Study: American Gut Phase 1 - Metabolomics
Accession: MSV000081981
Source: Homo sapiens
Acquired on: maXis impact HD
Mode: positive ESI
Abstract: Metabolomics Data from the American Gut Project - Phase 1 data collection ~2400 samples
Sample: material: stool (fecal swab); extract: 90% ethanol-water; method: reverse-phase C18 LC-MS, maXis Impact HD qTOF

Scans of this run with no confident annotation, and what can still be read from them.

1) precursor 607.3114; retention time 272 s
289.155 100
293.187 58 C21H25O+
271.141 38 C16H19N2O2+
168.100 32 C9H14NO2+
133.083 27
89.059 27
607.305 24 precursor
177.112 23
273.124 21 C18H15N3+•
229.131 21 C14H17N2O+
221.139 19
124.082 16
272.147 15
87.042 11
197.077 10
199.121 10 C13H15N2+
294.188 9
166.086 8
464.207 8
309.194 8 C20H25N2O+
346.195 8 C15H28N3O6+
232.123 7
Result: Tentative composition C33H43N4O7+. This scan alone may not settle the call. Confidence 0.55.

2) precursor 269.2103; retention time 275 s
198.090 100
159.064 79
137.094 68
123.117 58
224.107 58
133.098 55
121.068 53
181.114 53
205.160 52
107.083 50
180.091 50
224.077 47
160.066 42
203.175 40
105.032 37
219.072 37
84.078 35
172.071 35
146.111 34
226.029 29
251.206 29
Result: Tentative composition C16H29O3+. This ion alone may not settle the call.

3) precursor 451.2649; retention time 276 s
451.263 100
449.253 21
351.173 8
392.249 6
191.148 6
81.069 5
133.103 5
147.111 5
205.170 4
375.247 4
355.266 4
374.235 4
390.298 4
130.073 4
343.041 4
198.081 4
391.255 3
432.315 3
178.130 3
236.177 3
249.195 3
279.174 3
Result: Small ions: 147.111 C6H15N2O2+, 81.069 C6H9+. Formula: undetermined. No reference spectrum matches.

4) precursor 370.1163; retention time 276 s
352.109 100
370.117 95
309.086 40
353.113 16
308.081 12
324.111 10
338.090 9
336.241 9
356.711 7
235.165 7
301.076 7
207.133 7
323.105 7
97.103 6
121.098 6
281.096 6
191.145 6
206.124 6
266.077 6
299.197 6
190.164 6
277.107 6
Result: Formula: undetermined. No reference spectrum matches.

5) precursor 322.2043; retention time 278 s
140.036 100 C3H10NO3S+
322.200 22 precursor
320.253 13
141.037 10
271.135 9
85.027 8 C4H5O2+
142.028 7
129.065 7
305.288 7
189.066 7
261.145 6
237.155 6
313.142 6
173.127 5
211.134 5
244.161 5
315.147 5
240.235 5
284.201 5
282.036 5
147.079 5 C10H11O+
305.166 5
Result: Tentative composition C15H32NO4S+. This scan alone may not settle the call. Confidence 0.75.
Structure candidates for C15H31NO4S [M+H]+, most likely first: 13% 2-[dodecanoyl(methyl)amino]ethanesulfonic acid, CCCCCCCCCCCC(=O)N(C)CCS(=O)(=O)O; 9% 3-(dodecanoylamino)propane-1-sulfonic acid, CCCCCCCCCCCC(=O)NCCCS(=O)(=O)O; 78% not listed

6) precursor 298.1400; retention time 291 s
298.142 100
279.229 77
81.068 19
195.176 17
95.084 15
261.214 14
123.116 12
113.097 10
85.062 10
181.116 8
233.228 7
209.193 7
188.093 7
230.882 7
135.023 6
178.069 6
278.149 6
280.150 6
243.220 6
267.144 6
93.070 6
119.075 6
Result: Small ions: 123.116 C9H15+, 93.070 C7H9+. Formula: undetermined. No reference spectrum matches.

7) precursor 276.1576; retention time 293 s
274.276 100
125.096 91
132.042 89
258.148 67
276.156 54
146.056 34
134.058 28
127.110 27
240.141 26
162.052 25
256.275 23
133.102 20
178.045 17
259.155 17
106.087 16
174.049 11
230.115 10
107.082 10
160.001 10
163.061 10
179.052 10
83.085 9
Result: Tentative composition C16H22NO3+.

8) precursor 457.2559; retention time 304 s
285.241 100 C17H33O3+
286.242 19
337.120 12
109.102 10
391.149 10
414.171 9
355.125 7
413.266 7
211.207 7
95.086 7
121.099 5
409.178 5
170.118 5
455.308 5
373.131 4
203.142 4 C14H19O+
Result: A weak lead: LPG 14:0, C20H41O9P, [M+H]+. This scan alone may not settle the call. Confidence 0.53.

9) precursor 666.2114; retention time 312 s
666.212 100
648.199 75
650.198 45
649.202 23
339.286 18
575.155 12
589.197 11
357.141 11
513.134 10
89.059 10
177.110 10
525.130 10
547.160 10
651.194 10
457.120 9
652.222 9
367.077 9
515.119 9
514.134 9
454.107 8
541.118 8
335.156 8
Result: Losses from the precursor: H2O to 648.199. Small ions: 89.059 C4H9O2+. Formula: undetermined. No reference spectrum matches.

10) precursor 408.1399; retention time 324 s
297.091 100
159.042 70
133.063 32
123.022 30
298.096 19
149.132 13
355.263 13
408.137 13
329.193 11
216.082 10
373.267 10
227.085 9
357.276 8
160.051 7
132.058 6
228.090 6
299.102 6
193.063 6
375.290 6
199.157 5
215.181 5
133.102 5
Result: Composition C24H20F2NO3+; not identified further.

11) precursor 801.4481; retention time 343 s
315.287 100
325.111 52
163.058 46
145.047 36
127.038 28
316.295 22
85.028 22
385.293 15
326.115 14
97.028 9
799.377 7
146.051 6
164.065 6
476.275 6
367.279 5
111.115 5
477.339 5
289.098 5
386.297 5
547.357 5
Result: Small ions: 127.038 C6H7O3+, 85.028 C4H5O2+. Formula: undetermined. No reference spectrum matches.

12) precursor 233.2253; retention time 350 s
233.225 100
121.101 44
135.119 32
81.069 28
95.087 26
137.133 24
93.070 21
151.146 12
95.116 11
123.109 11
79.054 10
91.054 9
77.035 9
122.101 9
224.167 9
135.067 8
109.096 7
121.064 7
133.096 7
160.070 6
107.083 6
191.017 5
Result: Composition C17H29+; not identified further. This scan alone may not settle the call.

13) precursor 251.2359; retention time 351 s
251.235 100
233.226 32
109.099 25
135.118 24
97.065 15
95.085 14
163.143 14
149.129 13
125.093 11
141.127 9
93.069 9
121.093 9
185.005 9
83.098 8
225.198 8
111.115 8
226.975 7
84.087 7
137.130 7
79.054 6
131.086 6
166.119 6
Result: C17H31O+; most likely C17H30O as [M+H]+. No structure assigned.

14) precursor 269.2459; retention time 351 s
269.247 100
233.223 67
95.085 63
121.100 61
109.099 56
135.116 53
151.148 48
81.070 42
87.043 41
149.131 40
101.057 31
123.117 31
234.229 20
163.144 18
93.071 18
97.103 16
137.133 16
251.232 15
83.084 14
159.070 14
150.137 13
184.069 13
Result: Losses from the precursor: 2 H2O to 233.223. Small ions: 95.085 C7H11+, 87.043 C4H7O2+. Formula: undetermined. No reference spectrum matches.

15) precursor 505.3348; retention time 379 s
171.137 100 C10H19O2+
153.126 69 C10H17O+
189.147 43 C10H21O3+
135.116 26 C10H15+
359.279 22
341.268 10
172.140 8
154.129 7
177.112 5
360.281 5
133.085 5 C6H13O3+
Result: [M+H]+ of C26H48O9; probably Rha-C10-C10, CCCCCCCC(CC(=O)O)OC(=O)CC(CCCCCCC)OC1OC(C)C(O)C(O)C1O or a near isomer. Likely class: Fatty Acyls. Confidence 0.75.
Structure candidates for C26H48O9 [M+H]+, most likely first: 75% Rha-C10-C10, CCCCCCCC(CC(=O)O)OC(=O)CC(CCCCCCC)OC1OC(C)C(O)C(O)C1O; 25% not listed

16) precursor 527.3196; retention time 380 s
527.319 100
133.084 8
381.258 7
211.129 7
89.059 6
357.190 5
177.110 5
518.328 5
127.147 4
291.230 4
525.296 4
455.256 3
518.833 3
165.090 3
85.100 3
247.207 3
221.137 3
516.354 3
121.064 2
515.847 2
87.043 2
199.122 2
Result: Small ions: 165.090 C10H13O2+, 127.147 C9H19+, 121.064 C8H9O+, 89.059 C4H9O2+, 87.043 C4H7O2+, 85.100 C6H13+. Commonly read as 89.059 (polyethylene glycol unit), though other structures fit. Formula: undetermined. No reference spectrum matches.

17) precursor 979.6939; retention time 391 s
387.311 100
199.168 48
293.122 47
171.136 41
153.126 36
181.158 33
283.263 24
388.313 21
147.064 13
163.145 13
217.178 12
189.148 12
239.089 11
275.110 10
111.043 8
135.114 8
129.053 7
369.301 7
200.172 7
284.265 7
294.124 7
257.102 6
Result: Small ions: 171.136 C10H19O2+, 153.126 C10H17O+, 129.053 C6H9O3+. Formula: undetermined. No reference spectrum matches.

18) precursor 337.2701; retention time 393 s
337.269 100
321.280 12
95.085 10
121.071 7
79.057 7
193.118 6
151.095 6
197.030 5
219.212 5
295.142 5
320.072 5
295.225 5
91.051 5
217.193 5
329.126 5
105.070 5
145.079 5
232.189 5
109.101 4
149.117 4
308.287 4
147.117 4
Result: Composition C19H38NaO3+; not identified further. This ion alone may not settle the call.

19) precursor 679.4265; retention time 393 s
293.121 100 C12H21O8+
387.311 86
199.167 82 C12H23O2+
171.137 67 C10H19O2+
129.053 45 C6H9O3+
181.157 44 C12H21O+
239.090 38 C12H15O5+
189.146 33 C10H21O3+
153.125 33 C10H17O+
217.179 32
369.297 32 C22H41O4+
388.313 31
163.148 30
85.028 28 C4H5O2+
257.100 28 C12H17O6+
275.111 27 C12H19O7+
294.129 25
379.246 22
135.116 21 C10H15+
147.064 20 C6H11O4+
675.913 20
111.044 19 C6H7O2+
Result: Tentatively CCCCCCCCCC(CC(=O)OC(CCCCCCC)CC(=O)O)OC1OC(C)C(O)C(O)C1OC1OC(C)C(O)C(O)C1O or a related isomer (C34H62O13, [M+H]+). Likely class: Fatty Acyls. Confidence 0.52.
Structure candidates for C34H62O13 [M+H]+, most likely first: 18% CCCCCCCCCC(CC(=O)OC(CCCCCCC)CC(=O)O)OC1OC(C)C(O)C(O)C1OC1OC(C)C(O)C(O)C1O; 14% CCCCCCCCCC(CC(=O)O)OC(=O)CC(CCCCCCC)OC1OC(C)C(O)C(O)C1OC1OC(C)C(O)C(O)C1O; 68% not listed

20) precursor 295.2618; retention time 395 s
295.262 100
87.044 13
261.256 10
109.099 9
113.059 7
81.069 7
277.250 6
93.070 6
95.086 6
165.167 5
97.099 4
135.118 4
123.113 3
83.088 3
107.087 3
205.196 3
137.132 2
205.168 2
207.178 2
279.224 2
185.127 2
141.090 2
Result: Composition C19H35O2+; not identified further.

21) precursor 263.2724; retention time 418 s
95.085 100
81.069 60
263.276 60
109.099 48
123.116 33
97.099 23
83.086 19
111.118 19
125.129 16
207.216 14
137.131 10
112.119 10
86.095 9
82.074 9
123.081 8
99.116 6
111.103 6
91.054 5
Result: Small ions: 137.131 C10H17+, 123.116 C9H15+, 99.116 C7H15+, 95.085 C7H11+, 83.086 C6H11+, 81.069 C6H9+. Formula: undetermined. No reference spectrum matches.

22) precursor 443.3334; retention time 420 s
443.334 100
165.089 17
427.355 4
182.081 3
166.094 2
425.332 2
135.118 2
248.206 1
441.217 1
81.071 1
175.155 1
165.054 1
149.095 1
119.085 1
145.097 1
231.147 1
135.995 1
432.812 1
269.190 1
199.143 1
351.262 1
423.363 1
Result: Small ions: 149.095 C10H13O+, 119.085 C9H11+. Formula: undetermined. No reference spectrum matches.
